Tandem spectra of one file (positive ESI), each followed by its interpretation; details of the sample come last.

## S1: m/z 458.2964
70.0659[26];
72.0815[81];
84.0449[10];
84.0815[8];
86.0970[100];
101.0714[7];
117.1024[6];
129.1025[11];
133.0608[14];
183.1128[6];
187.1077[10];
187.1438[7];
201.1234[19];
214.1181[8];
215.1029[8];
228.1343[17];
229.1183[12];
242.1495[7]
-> C21H40N5O6+; most likely C21H39N5O6 as [M+H]+. No structure assigned. Estimated probability 0.81. Retention 454 s.
Peak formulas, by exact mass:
m/z 229.1183 C10H17N2O4+
m/z 228.1343 C10H18N3O3+
m/z 215.1029 C9H15N2O4+
m/z 201.1234 C9H17N2O3+
m/z 187.1438 C9H19N2O2+
m/z 187.1077 C8H15N2O3+
m/z 183.1128 C9H15N2O2+
m/z 133.0608 C4H9N2O3+
m/z 129.1025 C6H13N2O+
m/z 117.1024 C5H13N2O+
m/z 101.0714 C4H9N2O+
m/z 86.0970 C5H12N+
m/z 84.0815 C5H10N+
m/z 84.0449 C4H6NO+
m/z 72.0815 C4H10N+
m/z 70.0659 C4H8N+

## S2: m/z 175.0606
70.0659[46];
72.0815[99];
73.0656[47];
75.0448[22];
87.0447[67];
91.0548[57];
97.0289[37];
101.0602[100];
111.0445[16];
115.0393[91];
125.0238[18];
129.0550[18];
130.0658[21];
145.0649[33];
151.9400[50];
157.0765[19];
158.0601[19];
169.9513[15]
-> Neutral losses: CH2O2 to 129.0550, C2H4O2 to 115.0393, CH2O2 + H2O to 111.0445, C2H2O3 to 101.0602. By mass alone: 129.0550 C6H9O3+, 115.0393 C5H7O3+, 111.0445 C6H7O2+, 101.0602 C5H9O2+, 97.0289 C5H5O2+, 87.0447 C4H7O2+. Retention 457 s.

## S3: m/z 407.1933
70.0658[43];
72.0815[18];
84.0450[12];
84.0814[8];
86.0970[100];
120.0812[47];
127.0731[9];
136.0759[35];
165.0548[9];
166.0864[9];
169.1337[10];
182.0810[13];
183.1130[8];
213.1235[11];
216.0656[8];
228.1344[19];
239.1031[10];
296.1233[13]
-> By mass alone: 169.1337 C9H17N2O+, 136.0759 C8H10NO+, 120.0812 C8H10N+, 86.0970 C5H12N+, 84.0814 C5H10N+, 84.0450 C4H6NO+. Commonly read as 136.0759 (tyrosine immonium), 120.0812 (phenylalanine immonium), 86.0970 (leucine or isoleucine immonium), though other structures fit. Retention 458 s.

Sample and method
Species named by the depositors: Streptomyces
MS platform: Q Exactive
Extract: methanol
Project: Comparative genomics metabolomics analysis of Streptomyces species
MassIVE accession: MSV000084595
